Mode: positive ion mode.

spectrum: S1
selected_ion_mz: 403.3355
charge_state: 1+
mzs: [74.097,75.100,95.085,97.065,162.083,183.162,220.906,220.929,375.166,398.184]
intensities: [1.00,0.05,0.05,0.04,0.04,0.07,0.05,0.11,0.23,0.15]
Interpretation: Small ions: 95.085 C7H11+, 74.097 C4H12N+. Retention 9.5 min.

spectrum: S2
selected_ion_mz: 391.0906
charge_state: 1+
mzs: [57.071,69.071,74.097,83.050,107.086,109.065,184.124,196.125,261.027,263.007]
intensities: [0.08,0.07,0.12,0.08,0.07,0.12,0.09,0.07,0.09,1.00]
annotation: ["C4H9+","C5H9+",null,"C5H7O+","C8H11+","C7H9O+",null,null,"C14H14Br+","C13H12BrO+"]
Interpretation: Ion C20H24BrO3+, likely [M+H]+ of C20H23BrO3; structure open. (p = 0.75). Retention 9.6 min.

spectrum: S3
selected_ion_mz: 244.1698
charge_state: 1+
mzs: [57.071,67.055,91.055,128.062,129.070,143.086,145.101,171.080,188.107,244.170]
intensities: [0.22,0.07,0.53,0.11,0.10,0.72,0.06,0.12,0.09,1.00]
annotation: ["C4H9+","C5H7+","C7H7+","C10H8+•","C10H9+","C11H11+","C11H13+ (loss of C5H9NO)","C12H11O+ (loss of C4H11N)","C12H14NO+ (loss of C4H8)","C16H22NO+ (precursor)"]
Interpretation: [M+H]+ of C16H21NO; best candidate, uncertain: Isobutylphendienamide, CC(C)CNC(=O)C=CC=CCc1ccccc1. (p = 0.63). Retention 9.2 min.
Structure candidates for C16H21NO [M+H]+, most likely first: Isobutylphendienamide, CC(C)CNC(=O)C=CC=CCc1ccccc1 0.63 | none of these 0.37

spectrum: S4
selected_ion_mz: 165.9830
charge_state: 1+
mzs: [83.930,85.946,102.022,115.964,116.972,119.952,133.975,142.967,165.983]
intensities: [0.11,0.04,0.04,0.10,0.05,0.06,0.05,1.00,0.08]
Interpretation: Likely inorganic or metal-containing ion. (p = 0.80). Retention 9.2 min.

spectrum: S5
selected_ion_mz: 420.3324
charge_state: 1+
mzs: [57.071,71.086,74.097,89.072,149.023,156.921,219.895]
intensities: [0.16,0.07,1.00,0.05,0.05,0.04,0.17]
annotation: ["C4H9+","C5H11+","C4H12N+",null,null,null,null]
Interpretation: Ion formula probably C22H46NO6+. (p = 0.68). Retention 9.6 min.

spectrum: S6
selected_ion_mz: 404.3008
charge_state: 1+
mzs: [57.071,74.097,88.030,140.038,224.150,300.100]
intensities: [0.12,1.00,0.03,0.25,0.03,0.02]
annotation: ["C4H9+","C4H12N+",null,null,null,null]
Interpretation: Ion formula probably C21H42NO6+. (p = 0.54). Retention 9.3 min.

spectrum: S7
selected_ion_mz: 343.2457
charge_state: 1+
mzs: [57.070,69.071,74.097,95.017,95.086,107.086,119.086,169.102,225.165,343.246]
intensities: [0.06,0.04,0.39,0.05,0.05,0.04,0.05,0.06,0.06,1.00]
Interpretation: Composition C17H36NaO5+; not identified further. This ion alone may not settle the call. Retention 9.6 min.

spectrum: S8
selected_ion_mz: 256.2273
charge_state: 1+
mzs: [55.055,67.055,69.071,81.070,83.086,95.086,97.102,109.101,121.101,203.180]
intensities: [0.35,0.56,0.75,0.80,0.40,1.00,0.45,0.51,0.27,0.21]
annotation: ["C4H7+","C5H7+","C5H9+","C6H9+","C6H11+","C7H11+","C7H13+","C8H13+","C9H13+","C15H23+ (loss of 2 H2O + NH3)"]
Interpretation: Ion C15H30NO2+, likely [M+NH4]+ of C15H26O2; structure open. (p = 0.88). Retention 9.2 min.

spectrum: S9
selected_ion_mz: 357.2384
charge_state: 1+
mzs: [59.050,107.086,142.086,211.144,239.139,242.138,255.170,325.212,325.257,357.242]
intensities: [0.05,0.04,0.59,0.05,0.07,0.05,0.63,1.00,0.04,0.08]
annotation: ["C3H7O+",null,"C7H12NO2+","C11H19N2O2+","C12H19N2O3+",null,"C13H23N2O3+","C17H29N2O4+ (loss of CH4O)",null,"C18H33N2O5+ (precursor)"]
Interpretation: Ion C18H33N2O5+, likely [M+H]+ of C18H32N2O5; structure open. (p = 0.72). Retention 9.3 min.

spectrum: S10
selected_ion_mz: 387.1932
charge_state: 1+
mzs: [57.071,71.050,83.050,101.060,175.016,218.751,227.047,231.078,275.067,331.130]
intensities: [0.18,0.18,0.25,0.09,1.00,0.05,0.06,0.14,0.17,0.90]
annotation: ["C4H9+","C4H7O+","C5H7O+","C5H9O2+",null,null,null,null,"C13H11N2O5+","C17H19N2O5+ (loss of C4H8)"]
Interpretation: Ion formula probably C21H27N2O5+. (p = 0.75). Retention 9.1 min.

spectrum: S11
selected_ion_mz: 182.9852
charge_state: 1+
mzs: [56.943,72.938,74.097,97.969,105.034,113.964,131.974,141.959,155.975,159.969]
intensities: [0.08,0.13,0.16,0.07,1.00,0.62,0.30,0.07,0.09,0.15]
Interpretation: Likely inorganic or metal-containing ion. (p = 0.80). Retention 9.1 min.

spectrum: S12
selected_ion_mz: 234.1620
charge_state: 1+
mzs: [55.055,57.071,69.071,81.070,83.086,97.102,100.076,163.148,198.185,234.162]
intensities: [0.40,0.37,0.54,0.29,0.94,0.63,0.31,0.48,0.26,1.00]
annotation: ["C4H7+","C4H9+","C5H9+","C6H9+","C6H11+","C7H13+","C5H10NO+",null,"C12H24NO+ (loss of HCl)","C12H25ClNO+ (precursor)"]
Interpretation: Ion formula probably C12H25ClNO+. (p = 0.54). Retention 9.4 min.
Structure candidates for C12H24ClNO [M+H]+, most likely first: 12-chlorododecanamide, NC(=O)CCCCCCCCCCCCl 0.37 | none of these 0.63

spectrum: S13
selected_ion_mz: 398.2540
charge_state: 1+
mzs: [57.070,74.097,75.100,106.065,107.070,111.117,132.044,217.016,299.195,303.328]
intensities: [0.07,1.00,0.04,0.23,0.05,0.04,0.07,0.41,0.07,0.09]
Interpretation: Small ions: 132.044 C8H6NO+, 106.065 C7H8N+, 74.097 C4H12N+, 57.070 C4H9+. Retention 9.3 min.

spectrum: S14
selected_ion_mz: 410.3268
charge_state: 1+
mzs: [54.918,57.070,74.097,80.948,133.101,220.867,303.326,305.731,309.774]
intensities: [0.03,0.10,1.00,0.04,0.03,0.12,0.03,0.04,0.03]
annotation: [null,"C4H9+","C4H12N+",null,null,null,null,null,null]
Interpretation: Ion formula probably C24H44NO4+. (p = 0.79). Retention 9.5 min.

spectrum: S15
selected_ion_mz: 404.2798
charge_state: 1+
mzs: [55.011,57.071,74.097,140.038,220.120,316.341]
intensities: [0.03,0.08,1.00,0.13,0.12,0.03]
annotation: [null,"C4H9+","C4H12N+",null,null,null]
Interpretation: Ion formula probably C24H38NO4+. This ion alone may not settle the call. (p = 0.70). Retention 9.2 min.

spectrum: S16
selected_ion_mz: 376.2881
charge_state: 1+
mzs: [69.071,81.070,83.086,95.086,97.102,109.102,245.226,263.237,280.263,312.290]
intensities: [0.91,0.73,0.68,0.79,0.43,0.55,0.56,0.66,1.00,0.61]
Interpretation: Tentative formulas, best first: C20H42NO3S+ (86% of fragment height). The first would be C20H41NO3S as [M+H]+. Assuming C20H42NO3S+: main product ions: 280.263 C18H34NO+, 263.237 C18H31O+, 245.226 C18H29+, 109.102 C8H13+, 97.102 C7H13+, 95.086 C7H11+, 83.086 C6H11+, 81.070 C6H9+, 69.071 C5H9+. Retention 9.5 min.

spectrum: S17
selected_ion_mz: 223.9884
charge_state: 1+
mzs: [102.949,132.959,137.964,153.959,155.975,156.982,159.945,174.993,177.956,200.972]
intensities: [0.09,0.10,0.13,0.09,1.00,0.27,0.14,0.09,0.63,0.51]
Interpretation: Likely inorganic or metal-containing ion. (p = 0.80). Retention 9.1 min.

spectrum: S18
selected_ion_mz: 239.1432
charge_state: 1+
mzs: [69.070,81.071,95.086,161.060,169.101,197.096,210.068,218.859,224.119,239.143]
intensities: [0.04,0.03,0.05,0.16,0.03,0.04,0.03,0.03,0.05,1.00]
annotation: ["C5H9+","C6H9+","C7H11+",null,"C13H13+ (loss of C4H6O)","C14H13O+ (loss of C3H6)",null,null,null,"C17H19O+ (precursor)"]
Interpretation: Ion formula probably C17H19O+. (p = 0.85). Retention 9.6 min.

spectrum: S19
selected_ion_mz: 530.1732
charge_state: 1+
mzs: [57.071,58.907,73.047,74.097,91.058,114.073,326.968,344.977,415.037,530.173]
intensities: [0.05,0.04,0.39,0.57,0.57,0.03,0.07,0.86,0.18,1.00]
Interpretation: Small ions: 74.097 C4H12N+, 57.071 C4H9+. Retention 9.5 min.

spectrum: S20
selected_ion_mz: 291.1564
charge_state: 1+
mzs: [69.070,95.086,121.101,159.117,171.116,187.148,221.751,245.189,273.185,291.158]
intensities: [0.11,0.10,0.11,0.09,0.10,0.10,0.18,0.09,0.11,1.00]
annotation: ["C5H9+","C7H11+","C9H13+","C12H15+","C13H15+","C14H19+",null,null,null,"C15H24NaO4+ (precursor)"]
Interpretation: Composition C15H24NaO4+; not identified further. This ion alone may not settle the call. (p = 0.95). Retention 9.4 min.

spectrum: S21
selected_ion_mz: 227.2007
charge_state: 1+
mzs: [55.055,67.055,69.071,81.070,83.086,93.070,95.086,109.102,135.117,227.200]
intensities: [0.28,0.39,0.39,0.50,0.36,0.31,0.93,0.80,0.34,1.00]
annotation: ["C4H7+","C5H7+","C5H9+","C6H9+","C6H11+","C7H9+","C7H11+","C8H13+",null,"C14H27O2+ (precursor)"]
Interpretation: Ion C14H27O2+, likely [M+H]+ of C14H26O2; structure open. (p = 0.89). Retention 9.6 min.
Structure candidates for C14H26O2 [M+H]+, most likely first: oxacyclopentadecan-8-one, O=C1CCCCCCCOCCCCCC1 0.06 | 14-hydroxytetradec-9-en-2-one, CC(=O)CCCCCCC=CCCCCO 0.05 | tetradeca-5,9-diene-1,14-diol, OCCCCC=CCCC=CCCCCO 0.04 | none of these 0.85

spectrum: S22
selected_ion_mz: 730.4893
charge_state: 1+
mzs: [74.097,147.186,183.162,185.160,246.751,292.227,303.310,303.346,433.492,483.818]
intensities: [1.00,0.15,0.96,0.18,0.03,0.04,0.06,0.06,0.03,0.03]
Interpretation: Tentative formulas, best first: C42H68NO9+ (49% of fragment height). Small ions: 74.097 C4H12N+. Retention 9.6 min.

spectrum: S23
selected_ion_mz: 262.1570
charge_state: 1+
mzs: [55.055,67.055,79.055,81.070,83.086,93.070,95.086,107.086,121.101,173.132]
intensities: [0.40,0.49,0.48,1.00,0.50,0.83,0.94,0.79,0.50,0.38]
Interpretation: Small ions: 121.101 C9H13+, 107.086 C8H11+, 95.086 C7H11+, 93.070 C7H9+, 83.086 C6H11+, 81.070 C6H9+, 79.055 C6H7+. Retention 9.2 min.

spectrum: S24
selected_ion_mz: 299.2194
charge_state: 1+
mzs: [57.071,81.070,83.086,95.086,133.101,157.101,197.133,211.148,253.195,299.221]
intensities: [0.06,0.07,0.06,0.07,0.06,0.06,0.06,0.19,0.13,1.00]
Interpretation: Composition C15H32NaO4+; not identified further. This ion alone may not settle the call. Retention 9.6 min.

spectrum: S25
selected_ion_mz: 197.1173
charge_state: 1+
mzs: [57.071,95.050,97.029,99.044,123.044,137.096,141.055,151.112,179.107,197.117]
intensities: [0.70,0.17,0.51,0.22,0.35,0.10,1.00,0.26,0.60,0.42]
annotation: ["C4H9+","C6H7O+","C5H5O2+","C5H7O2+ (loss of C6H10O)","C7H7O2+ (loss of C4H10O)","C9H13O+ (loss of C2H4O2)","C7H9O3+ (loss of C4H8)","C10H15O+ (loss of CH2O2)","C11H15O2+ (loss of H2O)","C11H17O3+ (precursor)"]
Interpretation: Ion C11H17O3+, likely [M+H]+ of C11H16O3; structure open. (p = 0.80). Retention 9.5 min.

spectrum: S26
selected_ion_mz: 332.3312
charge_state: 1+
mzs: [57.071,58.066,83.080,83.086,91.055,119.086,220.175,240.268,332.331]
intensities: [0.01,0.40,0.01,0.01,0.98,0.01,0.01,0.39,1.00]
annotation: [null,"C3H8N+",null,null,"C7H7+",null,null,"C16H34N+ (loss of C7H8)","C23H42N+ (precursor)"]
Interpretation: [M]+ of C23H42N; probably Benzyl-dimethyl-tetradecylammonium, CCCCCCCCCCCCCC[N+](C)(C)Cc1ccccc1 or a near isomer. Class: Benzene and substituted derivatives. (p = 0.81). Retention 9.5 min.
Structure candidates for C23H42N [M]+, most likely first: Benzyl-dimethyl-tetradecylammonium, CCCCCCCCCCCCCC[N+](C)(C)Cc1ccccc1 0.81 | none of these 0.19

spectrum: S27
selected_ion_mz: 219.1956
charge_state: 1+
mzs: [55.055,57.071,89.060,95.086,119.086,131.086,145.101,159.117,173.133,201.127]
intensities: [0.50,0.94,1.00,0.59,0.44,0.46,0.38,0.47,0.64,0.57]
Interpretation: Composition C12H27O3+; not identified further. Retention 9.4 min.

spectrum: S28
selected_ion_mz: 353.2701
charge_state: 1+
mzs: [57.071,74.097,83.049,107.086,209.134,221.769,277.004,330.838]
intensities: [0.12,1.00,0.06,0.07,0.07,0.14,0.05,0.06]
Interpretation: Tentative formulas, best first: C22H33N4+ (51% of fragment height). Small ions: 107.086 C8H11+, 83.049 C5H7O+, 74.097 C4H12N+. Retention 9.1 min.

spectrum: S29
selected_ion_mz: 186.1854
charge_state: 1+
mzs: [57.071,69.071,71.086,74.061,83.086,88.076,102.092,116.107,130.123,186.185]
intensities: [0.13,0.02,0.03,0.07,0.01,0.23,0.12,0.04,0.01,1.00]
annotation: ["C4H9+","C5H9+","C5H11+","C3H8NO+","C6H11+","C4H10NO+ (loss of C7H14)","C5H12NO+ (loss of C6H12)","C6H14NO+ (loss of C5H10)","C7H16NO+ (loss of C4H8)","C11H24NO+ (precursor)"]
Interpretation: [M+H]+ of C11H23NO; probably undecanamide, CCCCCCCCCCC(N)=O or a near isomer. Class: Fatty Acyls. (p = 0.73). Retention 9.2 min.
Structure candidates for C11H23NO [M+H]+, most likely first: undecanamide, CCCCCCCCCCC(N)=O 0.73 | none of these 0.27

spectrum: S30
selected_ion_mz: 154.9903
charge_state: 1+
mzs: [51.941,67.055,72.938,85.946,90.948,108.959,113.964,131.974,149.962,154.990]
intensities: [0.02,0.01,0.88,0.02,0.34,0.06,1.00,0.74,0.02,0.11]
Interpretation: Likely inorganic or metal-containing ion. (p = 0.80). Retention 9.5 min.

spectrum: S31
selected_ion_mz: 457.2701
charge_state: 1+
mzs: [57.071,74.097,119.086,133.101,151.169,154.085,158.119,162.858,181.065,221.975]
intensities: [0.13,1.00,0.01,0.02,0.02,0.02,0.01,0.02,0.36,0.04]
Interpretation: Tentative formulas, best first: C26H37N2O5+ (51% of fragment height). Small ions: 74.097 C4H12N+. Retention 9.6 min.

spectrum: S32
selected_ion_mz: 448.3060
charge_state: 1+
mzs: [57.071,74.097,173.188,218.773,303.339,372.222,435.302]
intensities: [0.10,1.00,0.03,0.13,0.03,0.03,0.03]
annotation: ["C4H9+","C4H12N+",null,null,null,null,null]
Interpretation: Composition C26H42NO5+; not identified further. This scan alone may not settle the call. (p = 0.91). Retention 9.4 min.
Structure candidates for C26H38O5 [M+NH4]+, most likely first: Lupulone C, CC(C)=CCC1(CC=C(C)C)C(=O)C(C(=O)CC(C)C)=C2OC(C(C)(C)O)CC2=C1O 0.12 | none of these 0.88

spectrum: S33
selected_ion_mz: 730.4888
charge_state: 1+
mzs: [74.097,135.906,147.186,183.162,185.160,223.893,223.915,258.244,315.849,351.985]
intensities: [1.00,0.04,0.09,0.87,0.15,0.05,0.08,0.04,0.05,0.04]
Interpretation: Tentative formulas, best first: C42H68NO9+ (49% of fragment height). Small ions: 74.097 C4H12N+. Retention 9.2 min.

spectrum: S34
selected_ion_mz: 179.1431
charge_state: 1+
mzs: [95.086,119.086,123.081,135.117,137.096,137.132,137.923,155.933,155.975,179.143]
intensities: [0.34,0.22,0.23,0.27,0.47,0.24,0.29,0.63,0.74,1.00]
annotation: ["C7H11+ (loss of C5H8O)","C9H11+ (loss of C3H8O)","C8H11O+ (loss of C4H8)","C10H15+ (loss of C2H4O)","C9H13O+ (loss of C3H6)","C10H17+ (loss of C2H2O)",null,null,null,"C12H19O+ (precursor)"]
Interpretation: Ion C12H19O+, likely [M+H]+ of C12H18O; structure open. (p = 0.82). Retention 9.3 min.

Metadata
Source given for the study: environmental samples
Acquired on: Q Exactive
This injection: material: seawater dissolved organic matter (PPL extract); method: LC-MS/MS positive mode, Q Exactive; setting: shipboard incubation experiment
Title: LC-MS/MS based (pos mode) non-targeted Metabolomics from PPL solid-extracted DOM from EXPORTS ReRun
